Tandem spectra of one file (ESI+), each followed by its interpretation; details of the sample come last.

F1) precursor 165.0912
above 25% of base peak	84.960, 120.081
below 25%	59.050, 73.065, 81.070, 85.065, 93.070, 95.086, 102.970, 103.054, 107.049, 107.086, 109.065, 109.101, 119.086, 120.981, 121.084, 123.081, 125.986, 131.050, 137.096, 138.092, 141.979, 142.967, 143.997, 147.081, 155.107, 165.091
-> Precursor loses CO to 137.096. By mass alone: 137.096 C9H13O+, 123.081 C8H11O+, 120.081 C8H10N+, 119.086 C9H11+, 109.101 C8H13+, 109.065 C7H9O+, 73.065 C4H9O+. Possible markers: 120.081 (phenylalanine immonium). RT 1.7 min.

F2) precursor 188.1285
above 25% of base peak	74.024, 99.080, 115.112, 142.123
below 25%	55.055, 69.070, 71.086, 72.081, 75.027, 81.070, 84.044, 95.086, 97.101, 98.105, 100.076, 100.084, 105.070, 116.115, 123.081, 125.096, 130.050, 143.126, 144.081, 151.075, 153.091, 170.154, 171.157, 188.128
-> [M+H]+ of C9H17NO3; best candidate, uncertain: 2-amino-4-oxononanoic acid, CCCCCC(=O)CC(N)C(=O)O. RT 1.7 min.
Ranked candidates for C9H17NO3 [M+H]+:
  2-amino-4-oxononanoic acid, CCCCCC(=O)CC(N)C(=O)O (70%)
  other (30%)
Annotated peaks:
  55.055 C4H7+ (C5H11NO3 lost)
  71.086 C5H11+ (C4H7NO3 lost)
  72.081 C4H10N+ (C5H8O3 lost)
  74.024 C2H4NO2+ (C7H14O lost)
  97.101 C7H13+ (C2H5NO3 lost)
  99.080 C6H11O+ (C3H7NO2 lost)
  115.112 C7H15O+ (C2H3NO2 lost)
  123.081 C8H11O+ (CH7NO2 lost)
  142.123 C8H16NO+ (CH2O2 lost)
  188.128 C9H18NO3+ precursor

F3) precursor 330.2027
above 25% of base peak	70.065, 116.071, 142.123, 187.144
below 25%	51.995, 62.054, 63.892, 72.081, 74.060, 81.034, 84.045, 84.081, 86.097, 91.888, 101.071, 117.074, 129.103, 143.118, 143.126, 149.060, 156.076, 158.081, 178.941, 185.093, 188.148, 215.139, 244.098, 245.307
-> Likely formula C15H27N3O5 ([M+H]+, ion C15H28N3O5+). RT 1.7 min.
Ranked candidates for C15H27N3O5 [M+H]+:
  Thr-Ile-Pro, CCC(C)C(NC(=O)C(N)C(C)O)C(=O)N1CCCC1C(=O)O (17%)
  Thr-Leu-Pro, CC(C)CC(NC(=O)C(N)C(C)O)C(=O)N1CCCC1C(=O)O (9%)
  other (74%)
Annotated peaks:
  70.065 C4H8N+
  72.081 C4H10N+
  74.060 C3H8NO+
  81.034 C5H5O+
  84.045 C4H6NO+
  84.081 C5H10N+
  86.097 C5H12N+
  101.071 C4H9N2O+
  116.071 C5H10NO2+
  129.103 C6H13N2O+
  142.123 C8H16NO+ (C7H12N2O4 lost)
  143.118 C7H15N2O+ (C8H13NO4 lost)
  149.060 C9H9O2+ (C6H19N3O3 lost)
  156.076 C6H10N3O2+ (C9H18O3 lost)
  185.093 C8H13N2O3+ (C7H15NO2 lost)
  187.144 C9H19N2O2+ (C6H9NO3 lost)
  215.139 C10H19N2O3+ (C5H9NO2 lost)

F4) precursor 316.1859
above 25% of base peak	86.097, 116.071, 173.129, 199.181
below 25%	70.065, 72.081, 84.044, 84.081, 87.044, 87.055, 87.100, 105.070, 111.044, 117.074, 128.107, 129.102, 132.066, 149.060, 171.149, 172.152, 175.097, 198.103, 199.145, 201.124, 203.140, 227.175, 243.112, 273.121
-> [M+H]+ of C14H25N3O5; a weak lead is Ser-Leu-Pro, CC(C)CC(NC(=O)C(N)CO)C(=O)N1CCCC1C(=O)O or something close to it. Class: Carboxylic acids and derivatives. RT 1.7 min.
Ranked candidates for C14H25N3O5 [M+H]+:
  Ser-Ile-Pro, CCC(C)C(NC(=O)C(N)CO)C(=O)N1CCCC1C(=O)O (17%)
  Ser-Leu-Pro, CC(C)CC(NC(=O)C(N)CO)C(=O)N1CCCC1C(=O)O (5%)
  Ile-Ser-Pro, CCC(C)C(N)C(=O)NC(CO)C(=O)N1CCCC1C(=O)O (5%)
  other (73%)
Annotated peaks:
  70.065 C4H8N+
  72.081 C4H10N+
  84.081 C5H10N+
  86.097 C5H12N+
  87.044 C4H7O2+
  87.055 C3H7N2O+
  105.070 C8H9+
  111.044 C6H7O2+
  116.071 C5H10NO2+
  129.102 C6H13N2O+ (C8H13NO4 lost)
  132.066 C5H10NO3+ (C9H16N2O2 lost)
  149.060 C9H9O2+ (C5H17N3O3 lost)
  171.149 C9H19N2O+ (C5H7NO4 lost)
  173.129 C8H17N2O2+ (C6H9NO3 lost)
  198.103 C12H12N3+ (C2H14O5 lost)
  199.145 C10H19N2O2+ (C4H7NO3 lost)
  199.181 C11H23N2O+ (C3H3NO4 lost)
  201.124 C9H17N2O3+ (C5H9NO2 lost)
  203.140 C9H19N2O3+ (C5H7NO2 lost)
  227.175 C12H23N2O2+ (C2H3NO3 lost)

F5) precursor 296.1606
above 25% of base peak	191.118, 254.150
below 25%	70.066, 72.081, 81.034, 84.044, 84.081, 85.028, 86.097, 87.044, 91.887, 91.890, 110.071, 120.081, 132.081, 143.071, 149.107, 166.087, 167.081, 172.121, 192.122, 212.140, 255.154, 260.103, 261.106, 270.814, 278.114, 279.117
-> Likely formula C14H18N2O4 ([M+NH4]+, ion C14H22N3O4+). RT 1.8 min.
Ranked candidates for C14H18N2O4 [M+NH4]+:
  2-(2-acetamidopropanoylamino)-3-phenylpropanoic acid, CC(=O)NC(C)C(=O)NC(Cc1ccccc1)C(=O)O (10%)
  other (90%)
Annotated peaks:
  70.066 C4H8N+
  72.081 C4H10N+
  81.034 C5H5O+
  84.081 C5H10N+
  85.028 C4H5O2+
  86.097 C5H12N+
  87.044 C4H7O2+
  120.081 C8H10N+ (C6H12N2O4 lost)
  149.107 C9H13N2+ (C5H9NO4 lost)
  166.087 C9H12NO2+ (C5H10N2O2 lost)
  191.118 C11H15N2O+ (C3H7NO3 lost)
  212.140 C10H18N3O2+ (C4H4O2 lost)
  254.150 C12H20N3O3+ (C2H2O lost)

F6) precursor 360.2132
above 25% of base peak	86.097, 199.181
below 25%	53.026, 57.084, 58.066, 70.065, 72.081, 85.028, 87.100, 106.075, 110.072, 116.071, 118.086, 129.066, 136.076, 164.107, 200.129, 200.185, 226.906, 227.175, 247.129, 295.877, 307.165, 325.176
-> [M+H]+ of C16H29N3O6; a weak lead is Leu-Leu-Asp, CC(C)CC(N)C(=O)NC(CC(C)C)C(=O)NC(CC(=O)O)C(=O)O or something close to it. RT 1.8 min.
Ranked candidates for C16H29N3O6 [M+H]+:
  Leu-Leu-Asp, CC(C)CC(N)C(=O)NC(CC(C)C)C(=O)NC(CC(=O)O)C(=O)O (30%)
  Leu-Ile-Asp, CCC(C)C(NC(=O)C(N)CC(C)C)C(=O)NC(CC(=O)O)C(=O)O (7%)
  Ile-Leu-Asp, CCC(C)C(N)C(=O)NC(CC(C)C)C(=O)NC(CC(=O)O)C(=O)O (5%)
  Ile-Ile-Asp, CCC(C)C(N)C(=O)NC(C(=O)NC(CC(=O)O)C(=O)O)C(C)CC (5%)
  other (53%)
Annotated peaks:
  70.065 C4H8N+
  72.081 C4H10N+
  86.097 C5H12N+
  116.071 C5H10NO2+
  118.086 C5H12NO2+
  129.066 C5H9N2O2+
  136.076 C8H10NO+
  199.181 C11H23N2O+ (C5H7NO5 lost)
  200.129 C10H18NO3+ (C6H12N2O3 lost)
  227.175 C12H23N2O2+ (C4H7NO4 lost)
  247.129 C10H19N2O5+ (C6H11NO lost)
  307.165 C16H23N2O4+ (2 H2O + NH3 lost)
  325.176 C16H25N2O5+ (H2O + NH3 lost)

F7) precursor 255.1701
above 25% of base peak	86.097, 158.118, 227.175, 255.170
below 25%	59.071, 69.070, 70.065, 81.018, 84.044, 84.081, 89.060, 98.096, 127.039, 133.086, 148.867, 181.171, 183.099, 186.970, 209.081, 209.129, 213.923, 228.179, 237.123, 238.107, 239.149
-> Tentative composition C13H23N2O3+. RT 1.8 min.
Annotated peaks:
  69.070 C5H9+ (C8H14N2O3 lost)
  70.065 C4H8N+ (C9H15NO3 lost)
  84.044 C4H6NO+ (C9H17NO2 lost)
  84.081 C5H10N+ (C8H13NO3 lost)
  86.097 C5H12N+ (C8H11NO3 lost)
  98.096 C6H12N+ (C7H11NO3 lost)
  127.039 C6H7O3+ (C7H16N2 lost)
  158.118 C8H16NO2+ (C5H7NO lost)
  181.171 C11H21N2+ (C2H2O3 lost)
  209.129 C11H17N2O2+ (C2H6O lost)
  227.175 C12H23N2O2+ (CO lost)
  255.170 C13H23N2O3+ precursor

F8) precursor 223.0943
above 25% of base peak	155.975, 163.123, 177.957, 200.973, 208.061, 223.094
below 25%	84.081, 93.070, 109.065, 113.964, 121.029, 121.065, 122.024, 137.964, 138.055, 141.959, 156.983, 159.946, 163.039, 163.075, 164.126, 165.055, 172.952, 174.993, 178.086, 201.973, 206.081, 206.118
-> Tentative composition C10H16NaO4+. A better scan would help confirm this. Some main peaks are unassigned, so the spectrum may be mixed. RT 1.8 min.

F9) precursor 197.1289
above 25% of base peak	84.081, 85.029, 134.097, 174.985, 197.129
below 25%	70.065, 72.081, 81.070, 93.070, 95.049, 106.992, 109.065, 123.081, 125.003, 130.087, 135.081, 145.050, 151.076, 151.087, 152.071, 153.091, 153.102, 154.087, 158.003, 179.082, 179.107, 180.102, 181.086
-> Precursor loses NH3 to 180.102, C2H7N to 152.071, C2H6O to 151.087. Tentative formulas, best first: C10H17N2O2+, score 0.58. Under C10H17N2O2+: fragments: 180.102 C10H14NO2+, 154.087 C8H12NO2+, 153.102 C8H13N2O+, 153.091 C9H13O2+, 152.071 C8H10NO2+, 151.087 C8H11N2O+, 151.076 C9H11O2+, 135.081 C9H11O+, 134.097 C9H12N+, 130.087 C6H12NO2+, 123.081 C8H11O+, 109.065 C7H9O+, 95.049 C6H7O+, 93.070 C7H9+, 85.029 C4H5O2+, 84.081 C5H10N+, 81.070 C6H9+, 72.081 C4H10N+, 70.065 C4H8N+. RT 1.8 min.

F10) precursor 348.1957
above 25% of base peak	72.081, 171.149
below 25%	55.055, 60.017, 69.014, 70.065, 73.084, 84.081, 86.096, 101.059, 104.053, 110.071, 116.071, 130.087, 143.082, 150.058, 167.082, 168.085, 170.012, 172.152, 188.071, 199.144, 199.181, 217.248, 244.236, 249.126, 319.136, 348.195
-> [M+H]+ of C15H29N3O4S; a weak lead is Val-Val-Met, CSCCC(NC(=O)C(NC(=O)C(N)C(C)C)C(C)C)C(=O)O or something close to it. RT 1.8 min.
Ranked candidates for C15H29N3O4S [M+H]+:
  Val-Val-Met, CSCCC(NC(=O)C(NC(=O)C(N)C(C)C)C(C)C)C(=O)O (54%)
  other (46%)
Annotated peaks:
  70.065 C4H8N+
  72.081 C4H10N+
  84.081 C5H10N+
  86.096 C5H12N+
  104.053 C4H10NS+
  116.071 C5H10NO2+
  150.058 C5H12NO2S+ (C10H18N2O2 lost)
  167.082 C8H11N2O2+ (C7H19NO2S lost)
  171.149 C9H19N2O+ (C6H11NO3S lost)
  188.071 C11H10NO2+ (C4H20N2O2S lost)
  199.144 C10H19N2O2+ (C5H11NO2S lost)
  199.181 C11H23N2O+ (C4H7NO3S lost)
  348.195 C15H30N3O4S+ precursor

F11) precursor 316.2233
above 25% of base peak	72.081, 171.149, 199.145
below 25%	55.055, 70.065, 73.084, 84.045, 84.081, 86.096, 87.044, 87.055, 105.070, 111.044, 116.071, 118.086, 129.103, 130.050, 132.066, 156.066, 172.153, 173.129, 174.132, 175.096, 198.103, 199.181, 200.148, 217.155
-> [M+H]+ of C15H29N3O4; probably CC(C)C(N)C(=O)NC(C(=O)NC(C(=O)O)C(C)C)C(C)C or a near isomer. Class: Polypeptides. RT 1.8 min.
Ranked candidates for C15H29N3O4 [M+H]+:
  CC(C)C(N)C(=O)NC(C(=O)NC(C(=O)O)C(C)C)C(C)C (71%)
  other (29%)
Annotated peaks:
  70.065 C4H8N+
  72.081 C4H10N+
  86.096 C5H12N+
  87.044 C4H7O2+
  116.071 C5H10NO2+
  171.149 C9H19N2O+ (C6H11NO3 lost)
  173.129 C8H17N2O2+ (C7H13NO2 lost)
  199.145 C10H19N2O2+ (C5H11NO2 lost)
  217.155 C10H21N2O3+ (C5H9NO lost)

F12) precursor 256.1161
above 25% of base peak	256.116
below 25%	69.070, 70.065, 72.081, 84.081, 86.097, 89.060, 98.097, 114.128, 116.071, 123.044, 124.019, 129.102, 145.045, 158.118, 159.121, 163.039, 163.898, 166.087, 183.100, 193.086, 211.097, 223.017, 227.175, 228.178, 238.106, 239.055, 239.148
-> Tentative composition C10H19NNaO5+. This ion alone may not settle the call. RT 1.8 min.
Annotated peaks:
  69.070 C5H9+ (C5H10NNaO5 lost)
  70.065 C4H8N+ (C6H11NaO5 lost)
  72.081 C4H10N+ (C6H9NaO5 lost)
  84.081 C5H10N+ (C5H9NaO5 lost)
  86.097 C5H12N+ (C5H7NaO5 lost)
  89.060 C4H9O2+ (C6H10NNaO3 lost)
  98.097 C6H12N+ (C4H7NaO5 lost)
  114.128 C7H16N+ (C3H3NaO5 lost)
  116.071 C5H10NO2+ (C5H9NaO3 lost)
  123.044 C7H7O2+ (C3H12NNaO3 lost)
  158.118 C8H16NO2+ (C2H3NaO3 lost)
  166.087 C9H12NO2+ (CH7NaO3 lost)
  183.100 C8H16NaO3+ (C2H3NO2 lost)
  256.116 C10H19NNaO5+ precursor

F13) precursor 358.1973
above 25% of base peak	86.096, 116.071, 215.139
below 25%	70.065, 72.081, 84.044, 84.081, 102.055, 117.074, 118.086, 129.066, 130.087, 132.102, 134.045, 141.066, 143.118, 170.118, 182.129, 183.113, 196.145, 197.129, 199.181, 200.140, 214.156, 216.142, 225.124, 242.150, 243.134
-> [M+H]+ of C16H27N3O6; a weak lead is Glu-Leu-Pro, CC(C)CC(NC(=O)C(N)CCC(=O)O)C(=O)N1CCCC1C(=O)O or something close to it. Class: Carboxylic acids and derivatives. RT 1.9 min.
Ranked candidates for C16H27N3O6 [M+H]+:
  Glu-Leu-Pro, CC(C)CC(NC(=O)C(N)CCC(=O)O)C(=O)N1CCCC1C(=O)O (40%)
  Glu-Ile-Pro, CCC(C)C(NC(=O)C(N)CCC(=O)O)C(=O)N1CCCC1C(=O)O (5%)
  other (55%)
Annotated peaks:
  70.065 C4H8N+
  72.081 C4H10N+
  84.044 C4H6NO+
  84.081 C5H10N+
  86.096 C5H12N+
  102.055 C4H8NO2+
  116.071 C5H10NO2+
  129.066 C5H9N2O2+
  132.102 C6H14NO2+
  182.129 C9H16N3O+ (C7H12O5 lost)
  183.113 C9H15N2O2+ (C7H13NO4 lost)
  196.145 C10H18N3O+ (C6H10O5 lost)
  197.129 C10H17N2O2+ (C6H11NO4 lost)
  199.181 C11H23N2O+ (C5H5NO5 lost)
  215.139 C10H19N2O3+ (C6H9NO3 lost)
  243.134 C11H19N2O4+ (C5H9NO2 lost)

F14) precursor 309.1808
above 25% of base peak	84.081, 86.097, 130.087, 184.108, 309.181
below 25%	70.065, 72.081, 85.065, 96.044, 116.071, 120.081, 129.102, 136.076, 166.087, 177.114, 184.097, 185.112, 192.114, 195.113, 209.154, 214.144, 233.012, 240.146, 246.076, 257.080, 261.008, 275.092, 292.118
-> Tentative composition C16H25N2O4+. RT 1.9 min.
Annotated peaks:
  70.065 C4H8N+
  72.081 C4H10N+
  84.081 C5H10N+
  85.065 C5H9O+
  86.097 C5H12N+
  96.044 C5H6NO+
  116.071 C5H10NO2+ (C11H15NO2 lost)
  120.081 C8H10N+ (C8H15NO4 lost)
  129.102 C6H13N2O+ (C10H12O3 lost)
  130.087 C6H12NO2+ (C10H13NO2 lost)
  136.076 C8H10NO+ (C8H15NO3 lost)
  166.087 C9H12NO2+ (C7H13NO2 lost)
  184.097 C9H14NO3+ (C7H11NO lost)
  195.113 C10H15N2O2+ (C6H10O2 lost)
  209.154 C13H21O2+ (C3H4N2O2 lost)
  214.144 C11H20NO3+ (C5H5NO lost)
  309.181 C16H25N2O4+ precursor

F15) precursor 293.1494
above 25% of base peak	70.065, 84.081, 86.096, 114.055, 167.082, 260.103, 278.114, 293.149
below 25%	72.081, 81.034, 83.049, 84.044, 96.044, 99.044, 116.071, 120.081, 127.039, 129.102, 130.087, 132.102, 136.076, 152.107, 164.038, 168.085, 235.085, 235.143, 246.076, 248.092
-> Tentative composition C15H21N2O4+. RT 1.9 min.
Annotated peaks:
  70.065 C4H8N+
  72.081 C4H10N+
  81.034 C5H5O+
  83.049 C5H7O+
  84.044 C4H6NO+
  84.081 C5H10N+
  86.096 C5H12N+
  96.044 C5H6NO+ (C10H15NO3 lost)
  99.044 C5H7O2+ (C10H14N2O2 lost)
  114.055 C5H8NO2+ (C10H13NO2 lost)
  116.071 C5H10NO2+ (C10H11NO2 lost)
  120.081 C8H10N+ (C7H11NO4 lost)
  127.039 C6H7O3+ (C9H14N2O lost)
  129.102 C6H13N2O+ (C9H8O3 lost)
  130.087 C6H12NO2+ (C9H9NO2 lost)
  132.102 C6H14NO2+ (C9H7NO2 lost)
  136.076 C8H10NO+ (C7H11NO3 lost)
  152.107 C9H14NO+ (C6H7NO3 lost)
  167.082 C8H11N2O2+ (C7H10O2 lost)
  235.143 C13H19N2O2+ (C2H2O2 lost)
  248.092 C13H14NO4+ (C2H7N lost)
  293.149 C15H21N2O4+ precursor

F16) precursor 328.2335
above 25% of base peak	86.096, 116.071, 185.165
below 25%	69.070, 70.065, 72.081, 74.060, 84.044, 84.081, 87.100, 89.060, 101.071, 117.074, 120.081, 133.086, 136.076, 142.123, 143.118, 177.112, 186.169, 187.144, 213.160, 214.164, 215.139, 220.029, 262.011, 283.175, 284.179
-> Tentative composition C14H34NO7+. Class: Organooxygen compounds. A better scan would help confirm this. RT 1.9 min.
Annotated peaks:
  89.060 C4H9O2+
  133.086 C6H13O3+ (C8H21NO4 lost)
  283.175 C12H27O7+ (C2H7N lost)

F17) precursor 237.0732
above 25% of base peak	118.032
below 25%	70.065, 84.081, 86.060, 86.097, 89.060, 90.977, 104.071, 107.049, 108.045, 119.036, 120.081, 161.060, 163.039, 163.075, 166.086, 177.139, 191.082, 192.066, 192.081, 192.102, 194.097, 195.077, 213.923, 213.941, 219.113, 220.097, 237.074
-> By mass alone: 89.060 C4H9O2+, 86.097 C5H12N+, 84.081 C5H10N+, 70.065 C4H8N+. RT 1.9 min.

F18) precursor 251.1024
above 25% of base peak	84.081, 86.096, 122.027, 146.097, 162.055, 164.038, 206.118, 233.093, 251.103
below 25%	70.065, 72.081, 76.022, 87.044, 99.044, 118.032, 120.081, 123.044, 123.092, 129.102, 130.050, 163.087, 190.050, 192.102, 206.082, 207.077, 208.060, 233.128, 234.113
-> Tentative composition C12H15N2O4+. RT 1.9 min.
Annotated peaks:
  70.065 C4H8N+ (C8H7NO4 lost)
  72.081 C4H10N+ (C8H5NO4 lost)
  84.081 C5H10N+ (C7H5NO4 lost)
  87.044 C4H7O2+ (C8H8N2O2 lost)
  99.044 C5H7O2+ (C7H8N2O2 lost)
  120.081 C8H10N+ (C4H5NO4 lost)
  123.044 C7H7O2+ (C5H8N2O2 lost)
  123.092 C7H11N2+ (C5H4O4 lost)
  130.050 C5H8NO3+ (C7H7NO lost)
  146.097 C10H12N+ (C2H3NO4 lost)
  162.055 C9H8NO2+ (C3H7NO2 lost)
  163.087 C9H11N2O+ (C3H4O3 lost)
  190.050 C10H8NO3+ (C2H7NO lost)
  192.102 C11H14NO2+ (CHNO2 lost)
  206.082 C11H12NO3+ (CH3NO lost)
  207.077 C10H11N2O3+ (C2H4O lost)
  208.060 C10H10NO4+ (C2H5N lost)
  233.093 C12H13N2O3+ (H2O lost)
  251.103 C12H15N2O4+ precursor

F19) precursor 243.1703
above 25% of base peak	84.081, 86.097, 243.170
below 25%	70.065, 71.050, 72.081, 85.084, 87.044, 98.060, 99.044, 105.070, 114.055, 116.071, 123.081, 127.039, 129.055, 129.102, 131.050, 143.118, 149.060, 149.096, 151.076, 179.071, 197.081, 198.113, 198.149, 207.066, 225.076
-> Likely formula C12H22N2O3 ([M+H]+, ion C12H23N2O3+). Class: Carboxylic acids and derivatives. RT 1.9 min.
Annotated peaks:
  70.065 C4H8N+ (C8H15NO3 lost)
  71.050 C4H7O+ (C8H16N2O2 lost)
  72.081 C4H10N+ (C8H13NO3 lost)
  84.081 C5H10N+ (C7H13NO3 lost)
  86.097 C5H12N+ (C7H11NO3 lost)
  99.044 C5H7O2+ (C7H16N2O lost)
  105.070 C8H9+ (C4H14N2O3 lost)
  127.039 C6H7O3+ (C6H16N2 lost)
  129.102 C6H13N2O+ (C6H10O2 lost)
  131.050 C9H7O+ (C3H16N2O2 lost)
  143.118 C7H15N2O+ (C5H8O2 lost)
  198.113 C10H16NO3+ (C2H7N lost)
  198.149 C11H20NO2+ (CH3NO lost)
  243.170 C12H23N2O3+ precursor
